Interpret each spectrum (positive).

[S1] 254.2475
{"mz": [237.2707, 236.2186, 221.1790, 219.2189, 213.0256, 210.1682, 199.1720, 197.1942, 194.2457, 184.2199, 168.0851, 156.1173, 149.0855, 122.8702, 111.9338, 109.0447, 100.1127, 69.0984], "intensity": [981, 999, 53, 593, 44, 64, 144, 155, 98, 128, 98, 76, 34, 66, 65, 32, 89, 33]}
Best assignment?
Composition C16H32NO+; not identified further. A better scan would help confirm this. Some main peaks are unassigned, so the spectrum may be mixed. RT 37.1 min.

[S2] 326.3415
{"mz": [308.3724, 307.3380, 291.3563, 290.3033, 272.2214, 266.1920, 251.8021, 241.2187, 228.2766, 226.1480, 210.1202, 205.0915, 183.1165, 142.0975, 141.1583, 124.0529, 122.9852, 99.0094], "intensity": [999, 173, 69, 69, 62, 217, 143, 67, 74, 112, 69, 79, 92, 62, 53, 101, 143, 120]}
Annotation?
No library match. Formula: undetermined. RT 39.4 min.

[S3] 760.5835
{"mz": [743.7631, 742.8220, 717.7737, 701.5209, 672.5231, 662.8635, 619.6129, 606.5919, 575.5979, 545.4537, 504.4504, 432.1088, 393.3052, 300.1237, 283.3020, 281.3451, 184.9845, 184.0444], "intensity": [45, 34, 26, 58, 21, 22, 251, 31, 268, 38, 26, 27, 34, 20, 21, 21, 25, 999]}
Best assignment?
Composition C42H83NO8P+; not identified further. A better scan would help confirm this. RT 40.7 min.

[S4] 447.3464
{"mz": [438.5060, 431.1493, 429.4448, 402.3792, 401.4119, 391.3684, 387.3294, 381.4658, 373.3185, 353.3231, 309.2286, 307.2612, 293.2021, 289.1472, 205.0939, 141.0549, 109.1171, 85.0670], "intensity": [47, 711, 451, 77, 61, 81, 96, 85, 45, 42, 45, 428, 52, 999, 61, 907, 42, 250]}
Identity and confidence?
Tentative composition C28H47O4+. Some main peaks are unassigned, so the spectrum may be mixed. RT 40.9 min.

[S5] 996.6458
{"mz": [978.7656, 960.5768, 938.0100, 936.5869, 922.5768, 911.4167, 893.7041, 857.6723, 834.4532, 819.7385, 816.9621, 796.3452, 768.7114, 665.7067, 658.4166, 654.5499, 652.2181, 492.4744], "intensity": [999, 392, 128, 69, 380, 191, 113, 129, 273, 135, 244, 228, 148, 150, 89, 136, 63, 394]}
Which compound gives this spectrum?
Tentative composition C50H94NO18+. Some main peaks are unassigned, so the spectrum may be mixed. RT 41.0 min.

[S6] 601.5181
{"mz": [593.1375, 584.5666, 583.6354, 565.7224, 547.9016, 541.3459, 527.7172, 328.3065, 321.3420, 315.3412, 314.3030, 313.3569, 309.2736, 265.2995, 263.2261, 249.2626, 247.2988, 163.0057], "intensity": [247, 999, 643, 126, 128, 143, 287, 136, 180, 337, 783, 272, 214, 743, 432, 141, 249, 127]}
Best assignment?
Tentative composition C39H69O4+. A better scan would help confirm this. Some main peaks are unassigned, so the spectrum may be mixed. RT 41.3 min.

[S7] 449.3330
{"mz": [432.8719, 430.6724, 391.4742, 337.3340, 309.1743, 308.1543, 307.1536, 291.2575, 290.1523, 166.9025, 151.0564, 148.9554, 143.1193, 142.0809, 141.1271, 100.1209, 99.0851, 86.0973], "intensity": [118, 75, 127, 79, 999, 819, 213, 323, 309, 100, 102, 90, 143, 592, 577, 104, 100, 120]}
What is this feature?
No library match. Formula: undetermined. Small ions: 141.1271 C9H17O+. RT 43.1 min.

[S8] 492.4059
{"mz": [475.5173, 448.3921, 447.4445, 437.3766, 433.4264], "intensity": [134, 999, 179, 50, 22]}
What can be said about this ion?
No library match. Formula candidates: C30H54NO4+ (score 0.10, explains 36%). RT 43.3 min.

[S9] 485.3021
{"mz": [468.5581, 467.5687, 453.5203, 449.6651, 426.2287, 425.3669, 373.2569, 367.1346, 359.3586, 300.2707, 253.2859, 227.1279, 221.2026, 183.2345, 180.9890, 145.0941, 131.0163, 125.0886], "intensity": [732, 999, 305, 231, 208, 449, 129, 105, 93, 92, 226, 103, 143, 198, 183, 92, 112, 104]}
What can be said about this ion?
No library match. Formula: undetermined. Losses from the precursor: C3H9N to 426.2287. RT 43.8 min.

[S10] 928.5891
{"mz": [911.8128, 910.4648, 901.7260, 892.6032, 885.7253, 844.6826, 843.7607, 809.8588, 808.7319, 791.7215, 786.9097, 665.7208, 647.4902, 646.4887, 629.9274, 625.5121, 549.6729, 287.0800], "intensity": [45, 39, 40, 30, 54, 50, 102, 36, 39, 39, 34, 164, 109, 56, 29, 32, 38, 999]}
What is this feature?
Tentative composition C49H87NO13P+. RT 44.0 min.

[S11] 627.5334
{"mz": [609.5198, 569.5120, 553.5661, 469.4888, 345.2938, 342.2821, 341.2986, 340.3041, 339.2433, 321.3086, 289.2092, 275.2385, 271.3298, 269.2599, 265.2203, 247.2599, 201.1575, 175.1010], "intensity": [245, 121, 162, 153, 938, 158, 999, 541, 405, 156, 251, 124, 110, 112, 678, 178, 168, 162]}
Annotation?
Composition C41H71O4+; not identified further. A better scan would help confirm this. Some main peaks are unassigned, so the spectrum may be mixed. RT 44.1 min.

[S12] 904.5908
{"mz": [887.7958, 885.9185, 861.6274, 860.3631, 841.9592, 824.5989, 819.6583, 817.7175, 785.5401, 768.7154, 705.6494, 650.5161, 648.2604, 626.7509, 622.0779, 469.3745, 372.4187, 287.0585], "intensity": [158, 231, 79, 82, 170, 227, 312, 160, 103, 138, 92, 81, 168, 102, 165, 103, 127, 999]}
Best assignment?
Tentative composition C47H87NO13P+. Some main peaks are unassigned, so the spectrum may be mixed. RT 44.3 min.

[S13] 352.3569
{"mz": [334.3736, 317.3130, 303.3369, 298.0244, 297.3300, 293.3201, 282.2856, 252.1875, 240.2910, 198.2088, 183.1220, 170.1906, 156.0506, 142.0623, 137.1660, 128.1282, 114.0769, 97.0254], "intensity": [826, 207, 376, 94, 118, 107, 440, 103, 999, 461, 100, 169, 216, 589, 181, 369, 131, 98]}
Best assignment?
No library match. Formula: undetermined. Small ions: 170.1906 C11H24N+. RT 44.3 min.

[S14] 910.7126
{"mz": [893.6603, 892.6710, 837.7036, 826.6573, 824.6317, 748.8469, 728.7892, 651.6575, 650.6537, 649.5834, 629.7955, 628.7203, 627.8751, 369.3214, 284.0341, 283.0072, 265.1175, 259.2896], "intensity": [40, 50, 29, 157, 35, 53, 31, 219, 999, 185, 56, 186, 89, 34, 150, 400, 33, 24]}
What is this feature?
Tentative composition C56H96NO8+. This ion alone may not settle the call. Estimated probability 0.67. RT 44.3 min.
Peak formulas, by exact mass: 826.6573 C51H88NO7+ (loss of C5H8O)

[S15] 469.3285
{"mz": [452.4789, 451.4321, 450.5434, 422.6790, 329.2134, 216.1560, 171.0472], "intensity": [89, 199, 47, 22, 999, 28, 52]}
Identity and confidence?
Tentative composition C28H46NaO4+. This ion alone may not settle the call. RT 44.5 min.

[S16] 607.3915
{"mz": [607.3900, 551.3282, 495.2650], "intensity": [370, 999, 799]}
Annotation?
Tentative composition C38H56O4P+. A better scan would help confirm this. Estimated probability 0.60. RT 44.7 min.
Peak formulas, by exact mass: 607.3900 C38H56O4P+ precursor; 551.3282 C34H48O4P+ (loss of C4H8); 495.2650 C30H40O4P+ (loss of C8H16)

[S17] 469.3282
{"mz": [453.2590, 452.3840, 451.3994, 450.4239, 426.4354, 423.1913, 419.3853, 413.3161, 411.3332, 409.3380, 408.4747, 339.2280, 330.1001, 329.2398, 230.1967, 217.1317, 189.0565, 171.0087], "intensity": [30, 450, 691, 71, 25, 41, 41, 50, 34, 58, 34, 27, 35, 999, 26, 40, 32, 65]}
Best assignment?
Tentative composition C28H46NaO4+. This ion alone may not settle the call. RT 46.7 min.

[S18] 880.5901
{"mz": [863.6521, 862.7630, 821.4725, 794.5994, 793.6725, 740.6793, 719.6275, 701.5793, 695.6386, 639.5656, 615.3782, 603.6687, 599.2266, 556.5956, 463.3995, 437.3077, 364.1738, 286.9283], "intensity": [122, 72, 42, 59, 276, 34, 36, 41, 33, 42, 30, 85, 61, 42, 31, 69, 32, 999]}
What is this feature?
Tentative composition C45H87NO13P+. RT 47.0 min.

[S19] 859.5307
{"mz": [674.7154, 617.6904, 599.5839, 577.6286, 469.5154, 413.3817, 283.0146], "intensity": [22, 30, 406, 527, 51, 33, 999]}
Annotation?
Tentative composition C43H81NaO13P+. RT 47.1 min.

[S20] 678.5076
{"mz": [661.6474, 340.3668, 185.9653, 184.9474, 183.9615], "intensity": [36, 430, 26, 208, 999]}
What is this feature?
Reads as inorganic or metal-containing ion. Estimated probability 0.65. RT 47.6 min.

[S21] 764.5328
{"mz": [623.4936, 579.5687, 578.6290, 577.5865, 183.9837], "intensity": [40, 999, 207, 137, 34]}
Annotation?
Tentative composition C40H77NO10P+. The selected precursor is its M+2 isotope peak. Estimated probability 0.55. RT 48.6 min.

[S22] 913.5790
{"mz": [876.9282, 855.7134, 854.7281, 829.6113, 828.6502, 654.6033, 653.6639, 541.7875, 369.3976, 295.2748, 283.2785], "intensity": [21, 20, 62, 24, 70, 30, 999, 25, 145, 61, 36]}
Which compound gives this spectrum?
Tentative composition C49H86O13P+. This ion alone may not settle the call. RT 49.3 min.

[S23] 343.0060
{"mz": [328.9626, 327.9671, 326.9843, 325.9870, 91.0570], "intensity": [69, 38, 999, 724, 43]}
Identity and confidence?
Reads as inorganic or metal-containing ion. Estimated probability 0.80. RT 49.6 min.

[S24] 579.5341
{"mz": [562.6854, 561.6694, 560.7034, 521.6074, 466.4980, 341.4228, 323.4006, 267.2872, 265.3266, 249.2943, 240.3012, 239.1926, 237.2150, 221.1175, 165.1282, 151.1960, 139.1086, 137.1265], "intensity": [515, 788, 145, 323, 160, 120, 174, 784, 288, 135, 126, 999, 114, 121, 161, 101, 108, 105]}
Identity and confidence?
Composition C37H71O4+; not identified further. A better scan would help confirm this. Some main peaks are unassigned, so the spectrum may be mixed. RT 50.7 min.

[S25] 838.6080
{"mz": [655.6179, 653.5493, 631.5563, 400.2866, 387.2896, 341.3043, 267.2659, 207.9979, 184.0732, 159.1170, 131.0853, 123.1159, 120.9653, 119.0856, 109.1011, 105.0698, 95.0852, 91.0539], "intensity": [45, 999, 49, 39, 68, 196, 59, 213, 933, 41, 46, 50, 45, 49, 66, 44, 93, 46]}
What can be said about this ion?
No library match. Formula: undetermined. Small ions: 109.1011 C8H13+, 95.0852 C7H11+. RT 51.4 min.

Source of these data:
Species: Homo sapiens
MS platform: LTQ Orbitrap Velos
Preparation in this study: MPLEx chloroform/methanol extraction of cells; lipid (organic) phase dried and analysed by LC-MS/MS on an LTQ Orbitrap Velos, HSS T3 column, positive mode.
Treatment: icMERS-CoV infection
Time: 12 h
Material: primary lung fibroblasts
Method: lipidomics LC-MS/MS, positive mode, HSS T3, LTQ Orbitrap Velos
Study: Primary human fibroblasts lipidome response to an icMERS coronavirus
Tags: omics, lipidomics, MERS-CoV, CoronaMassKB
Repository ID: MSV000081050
